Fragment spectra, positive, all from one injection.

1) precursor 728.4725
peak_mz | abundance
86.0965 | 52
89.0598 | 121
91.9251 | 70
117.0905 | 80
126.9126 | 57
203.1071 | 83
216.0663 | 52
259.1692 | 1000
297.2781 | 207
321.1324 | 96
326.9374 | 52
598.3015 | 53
Small ions: 89.0598 C4H9O2+, 86.0965 C5H12N+. Ranked ion formulas (unconfirmed): C42H66NO9+ 0.56. Top candidate: [M+H]+ of C42H65NO9. Elutes at 6.8 min.

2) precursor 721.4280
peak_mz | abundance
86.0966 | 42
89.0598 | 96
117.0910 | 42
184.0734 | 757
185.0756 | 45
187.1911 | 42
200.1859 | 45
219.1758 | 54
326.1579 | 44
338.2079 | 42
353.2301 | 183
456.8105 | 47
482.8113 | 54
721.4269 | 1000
Small ions: 117.0910 C6H13O2+, 89.0598 C4H9O2+, 86.0966 C5H12N+. Elutes at 6.7 min.

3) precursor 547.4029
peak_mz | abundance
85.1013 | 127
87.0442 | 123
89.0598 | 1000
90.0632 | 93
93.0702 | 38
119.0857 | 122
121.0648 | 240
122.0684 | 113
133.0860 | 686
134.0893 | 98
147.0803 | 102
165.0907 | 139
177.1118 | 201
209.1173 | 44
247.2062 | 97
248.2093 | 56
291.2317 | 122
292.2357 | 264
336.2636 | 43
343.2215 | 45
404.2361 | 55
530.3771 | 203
Losses from the precursor: NH3 to 530.3771. Tentatively CCCCCCCCCc1ccc(OCCOCCOCCOCCOCCOCCOCCO)cc1 or a related isomer (C29H52O8, [M+NH4]+). The selected precursor is its M+1 isotope peak. (p = 0.50). Elutes at 5.6 min.

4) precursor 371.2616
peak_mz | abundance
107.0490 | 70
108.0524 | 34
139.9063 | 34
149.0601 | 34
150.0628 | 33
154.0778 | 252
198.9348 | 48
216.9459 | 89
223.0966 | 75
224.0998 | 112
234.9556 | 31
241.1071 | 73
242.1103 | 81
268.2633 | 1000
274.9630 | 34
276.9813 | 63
Ion formula C20H36NO5+; adduct and structure open. The selected precursor is its M+1 isotope peak. (p = 0.92). Elutes at 4.4 min.

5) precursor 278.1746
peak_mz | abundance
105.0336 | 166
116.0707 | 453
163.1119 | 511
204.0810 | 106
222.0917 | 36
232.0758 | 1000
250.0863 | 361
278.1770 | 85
Tentative composition C16H24NO3+. Much of the strong signal is not assigned to this ion. Elutes at 2.7 min.

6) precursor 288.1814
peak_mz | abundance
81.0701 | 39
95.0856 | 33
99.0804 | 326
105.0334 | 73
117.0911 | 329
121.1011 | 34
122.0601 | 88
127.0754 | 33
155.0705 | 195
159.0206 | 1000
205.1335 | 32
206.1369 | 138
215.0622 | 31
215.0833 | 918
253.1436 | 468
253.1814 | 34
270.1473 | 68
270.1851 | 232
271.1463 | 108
Losses from the precursor: H2O + NH3 to 253.1436. Tentative composition C14H26NO5+. A better scan would help confirm this. Much of the strong signal is not assigned to this ion. Elutes at 3.7 min.

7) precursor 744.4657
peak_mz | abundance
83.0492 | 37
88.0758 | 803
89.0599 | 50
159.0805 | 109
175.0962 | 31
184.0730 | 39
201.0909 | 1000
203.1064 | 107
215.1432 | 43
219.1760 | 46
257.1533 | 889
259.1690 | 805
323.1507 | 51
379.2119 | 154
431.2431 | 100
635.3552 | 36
Small ions: 88.0758 C4H10NO+. Ranked ion formulas (unconfirmed): C42H66NO10+ 0.35; C40H67NNaO10+ 0.15. Elutes at 6.4 min.

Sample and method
Species: Homo sapiens
Instrument: Q Exactive
Preparation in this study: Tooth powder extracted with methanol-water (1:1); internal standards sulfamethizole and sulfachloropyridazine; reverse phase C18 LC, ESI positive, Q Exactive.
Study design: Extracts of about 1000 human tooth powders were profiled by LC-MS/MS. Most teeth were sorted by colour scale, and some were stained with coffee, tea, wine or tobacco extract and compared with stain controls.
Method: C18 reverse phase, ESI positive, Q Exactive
Clinical group: no disease reported
Material: tooth powder
Extract: methanol-water (1:1)
Project: phase2 1000 teeth
